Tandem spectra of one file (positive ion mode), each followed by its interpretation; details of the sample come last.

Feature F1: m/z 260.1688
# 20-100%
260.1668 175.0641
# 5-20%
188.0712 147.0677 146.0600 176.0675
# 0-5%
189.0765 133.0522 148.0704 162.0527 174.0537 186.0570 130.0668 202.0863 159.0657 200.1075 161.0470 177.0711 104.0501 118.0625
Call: Likely formula C16H21NO2 ([M+H]+, ion C16H22NO2+). Retention 4.2 min.
Possible structures for C16H21NO2 [M+H]+ (probability): 0.25 2-heptyl-3-hydroxy-4(1H)-Quinolone, CCCCCCCc1nc2ccccc2c(O)c1O | 0.75 not listed
Peaks: 146.0600: C9H8NO+ | 188.0712: C11H10NO2+ loss of C5H12 | 260.1668: C16H22NO2+ precursor

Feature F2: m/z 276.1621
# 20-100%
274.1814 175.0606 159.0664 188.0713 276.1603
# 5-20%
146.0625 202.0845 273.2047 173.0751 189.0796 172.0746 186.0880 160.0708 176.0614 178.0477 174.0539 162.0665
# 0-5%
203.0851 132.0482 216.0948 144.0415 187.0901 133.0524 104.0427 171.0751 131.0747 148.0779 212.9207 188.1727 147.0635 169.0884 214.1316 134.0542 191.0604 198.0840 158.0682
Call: Likely formula C16H21NO3 ([M+H]+, ion C16H22NO3+). Much of the strong signal is not assigned to this ion. Retention 4.2 min.

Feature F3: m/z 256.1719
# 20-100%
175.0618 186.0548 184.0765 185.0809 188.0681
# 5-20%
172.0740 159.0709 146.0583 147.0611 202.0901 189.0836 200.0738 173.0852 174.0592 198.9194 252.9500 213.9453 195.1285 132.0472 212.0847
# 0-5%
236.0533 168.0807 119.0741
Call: Best ion formula, uncertain: C17H22NO+. May be an in-source fragment. Much of the strong signal is not assigned to this ion. Retention 4.2 min.

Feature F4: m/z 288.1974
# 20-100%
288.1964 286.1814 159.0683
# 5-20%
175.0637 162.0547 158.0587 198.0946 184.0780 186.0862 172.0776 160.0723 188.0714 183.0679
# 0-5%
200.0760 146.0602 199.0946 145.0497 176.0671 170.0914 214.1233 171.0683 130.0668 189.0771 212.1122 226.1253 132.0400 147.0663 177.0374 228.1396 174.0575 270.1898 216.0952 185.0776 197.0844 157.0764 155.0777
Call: Ion formula C18H26NO2+; adduct and structure open. Retention 4.1 min.

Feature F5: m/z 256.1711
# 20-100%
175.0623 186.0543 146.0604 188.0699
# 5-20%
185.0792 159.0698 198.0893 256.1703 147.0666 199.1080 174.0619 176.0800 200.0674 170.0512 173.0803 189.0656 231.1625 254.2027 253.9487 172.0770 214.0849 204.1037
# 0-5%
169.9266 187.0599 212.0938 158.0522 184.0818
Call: Best ion formula, uncertain: C17H22NO+. Much of the strong signal is not assigned to this ion. Retention 4.2 min.

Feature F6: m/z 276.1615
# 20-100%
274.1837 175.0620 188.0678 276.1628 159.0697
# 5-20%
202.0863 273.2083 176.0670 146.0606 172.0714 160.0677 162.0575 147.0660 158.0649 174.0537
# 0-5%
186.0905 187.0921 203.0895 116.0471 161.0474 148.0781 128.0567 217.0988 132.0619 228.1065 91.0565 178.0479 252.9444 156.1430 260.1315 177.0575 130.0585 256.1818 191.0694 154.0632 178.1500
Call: Ion formula C16H22NO3+; adduct and structure open. This scan alone may not settle the call. Retention 4.2 min.

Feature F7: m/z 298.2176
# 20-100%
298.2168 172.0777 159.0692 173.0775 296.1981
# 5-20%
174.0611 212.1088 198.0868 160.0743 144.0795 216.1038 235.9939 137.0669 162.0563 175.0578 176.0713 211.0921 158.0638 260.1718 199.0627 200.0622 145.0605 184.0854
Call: Best ion formula, uncertain: C20H28NO+. Retention 4.3 min.

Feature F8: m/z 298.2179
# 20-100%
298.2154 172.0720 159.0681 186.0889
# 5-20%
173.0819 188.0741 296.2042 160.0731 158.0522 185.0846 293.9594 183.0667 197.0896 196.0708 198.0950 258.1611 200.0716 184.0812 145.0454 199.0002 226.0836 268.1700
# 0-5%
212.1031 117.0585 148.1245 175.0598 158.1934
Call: Ion formula C20H28NO+; adduct and structure open. Retention 4.3 min.

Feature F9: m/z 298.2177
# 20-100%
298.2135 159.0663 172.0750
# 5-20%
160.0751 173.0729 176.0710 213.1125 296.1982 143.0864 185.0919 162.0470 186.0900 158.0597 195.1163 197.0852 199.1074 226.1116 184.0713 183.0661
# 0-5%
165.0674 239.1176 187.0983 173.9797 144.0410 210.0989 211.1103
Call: Likely formula C20H27NO ([M+H]+, ion C20H28NO+). Likely class: Quinolines and derivatives. Retention 4.3 min.
Peaks: 143.0864: C11H11+ | 158.0597: C10H8NO+ | 160.0751: C10H10NO+ | 172.0750: C11H10NO+ | 186.0900: C12H12NO+ | 195.1163: C15H15+ | 211.1103: C15H15O+ loss of C5H13N | 298.2135: C20H28NO+ precursor

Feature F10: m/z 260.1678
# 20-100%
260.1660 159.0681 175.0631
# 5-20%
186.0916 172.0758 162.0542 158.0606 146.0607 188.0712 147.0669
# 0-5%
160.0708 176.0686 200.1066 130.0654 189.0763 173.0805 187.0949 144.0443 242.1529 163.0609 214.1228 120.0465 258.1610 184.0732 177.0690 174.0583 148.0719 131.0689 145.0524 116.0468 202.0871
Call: Likely calcium adduct ion: CaC15H26N+. Retention 4.0 min.

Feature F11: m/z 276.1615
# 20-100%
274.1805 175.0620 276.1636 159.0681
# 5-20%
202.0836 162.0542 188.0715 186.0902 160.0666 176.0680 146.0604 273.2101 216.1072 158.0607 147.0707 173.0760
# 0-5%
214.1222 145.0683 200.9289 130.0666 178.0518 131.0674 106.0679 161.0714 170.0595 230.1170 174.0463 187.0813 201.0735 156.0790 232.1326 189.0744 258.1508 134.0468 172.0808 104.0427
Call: Likely formula C16H21NO3 ([M+H]+, ion C16H22NO3+). Likely class: Quinolines and derivatives. This scan alone may not settle the call. Retention 4.2 min.
Possible structures (probability): 0.13 2-heptyl-1,3-dihydroxyquinolin-4-one, CCCCCCCc1c(O)c(=O)c2ccccc2n1O as [M+H]+ | 0.10 1-hydroxy-2-(7-hydroxyheptyl)quinolin-1-ium-4-ol, OCCCCCCCc1cc(O)c2ccccc2[n+]1O as [M+H]+ | 0.09 3-hydroxy-2-(7-hydroxyheptyl)-1H-quinolin-4-one, OCCCCCCCc1nc2ccccc2c(O)c1O as [M+H]+ (in silico) | 0.68 not listed
Peaks: 130.0666: C9H8N+ | 146.0604: C9H8NO+ | 158.0607: C10H8NO+ | 162.0542: C9H8NO2+ | 186.0902: C12H12NO+ loss of C4H10O2 | 188.0715: C11H10NO2+ loss of C5H12O | 214.1222: C14H16NO+ loss of C2H6O2

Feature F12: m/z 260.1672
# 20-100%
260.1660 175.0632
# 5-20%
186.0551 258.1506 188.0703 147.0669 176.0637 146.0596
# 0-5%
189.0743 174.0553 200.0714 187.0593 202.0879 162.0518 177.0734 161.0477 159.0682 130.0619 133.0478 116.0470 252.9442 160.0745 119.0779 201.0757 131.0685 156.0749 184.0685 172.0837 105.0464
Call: Likely formula C16H21NO2 ([M+H]+, ion C16H22NO2+). Retention 4.4 min.
Possible structures for C16H21NO2 [M+H]+ (probability): 0.38 2-heptyl-3-hydroxy-4(1H)-Quinolone, CCCCCCCc1nc2ccccc2c(O)c1O | 0.62 not listed
Peaks: 146.0596: C9H8NO+ | 174.0553: C10H8NO2+ loss of C6H14 | 188.0703: C11H10NO2+ loss of C5H12 | 202.0879: C12H12NO2+ loss of C4H10 | 260.1660: C16H22NO2+ precursor

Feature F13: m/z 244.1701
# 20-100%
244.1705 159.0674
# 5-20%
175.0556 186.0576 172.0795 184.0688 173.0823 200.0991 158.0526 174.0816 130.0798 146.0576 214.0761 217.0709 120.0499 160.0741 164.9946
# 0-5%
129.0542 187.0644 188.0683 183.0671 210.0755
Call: Ion formula C16H22NO+; adduct and structure open. Retention 4.1 min.

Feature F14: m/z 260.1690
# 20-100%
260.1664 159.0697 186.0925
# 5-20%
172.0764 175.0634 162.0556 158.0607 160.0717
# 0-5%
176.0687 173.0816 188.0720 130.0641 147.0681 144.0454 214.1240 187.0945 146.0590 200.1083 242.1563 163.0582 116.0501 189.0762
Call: Likely calcium adduct ion: CaC15H26N+. Retention 4.1 min.

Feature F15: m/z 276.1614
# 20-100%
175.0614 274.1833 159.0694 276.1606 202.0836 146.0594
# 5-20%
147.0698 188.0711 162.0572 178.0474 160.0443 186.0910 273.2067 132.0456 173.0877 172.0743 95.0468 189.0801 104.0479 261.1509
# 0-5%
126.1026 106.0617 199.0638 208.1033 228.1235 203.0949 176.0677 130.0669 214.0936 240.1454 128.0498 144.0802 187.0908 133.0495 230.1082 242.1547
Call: Best ion formula, uncertain: C16H22NO3+. This scan alone may not settle the call. Retention 4.1 min.
Peaks: 104.0479: C7H6N+ | 132.0456: C8H6NO+ | 146.0594: C9H8NO+ | 172.0743: C11H10NO+ | 186.0910: C12H12NO+ loss of C4H10O2 | 188.0711: C11H10NO2+ loss of C5H12O | 276.1606: C16H22NO3+ precursor

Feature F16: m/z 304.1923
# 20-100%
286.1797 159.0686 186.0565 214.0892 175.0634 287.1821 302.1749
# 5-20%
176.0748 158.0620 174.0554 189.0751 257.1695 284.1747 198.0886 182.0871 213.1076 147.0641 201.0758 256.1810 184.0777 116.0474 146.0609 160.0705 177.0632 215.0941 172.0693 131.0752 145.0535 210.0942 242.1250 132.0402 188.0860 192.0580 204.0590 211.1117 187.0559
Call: Ion formula C18H26NO3+; adduct and structure open. Likely class: Quinolines and derivatives. This scan alone may not settle the call. Retention 4.1 min.
Peaks: 146.0609: C9H8NO+ | 174.0554: C10H8NO2+ | 211.1117: C15H15O+ loss of C3H11NO2 | 286.1797: C18H24NO2+ loss of H2O

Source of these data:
Organism: Pseudomonas aeruginosa
MS platform: microTOF LC
Extract: ethyl acetate/methanol
Genotype: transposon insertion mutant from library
Strain: PA14
Project: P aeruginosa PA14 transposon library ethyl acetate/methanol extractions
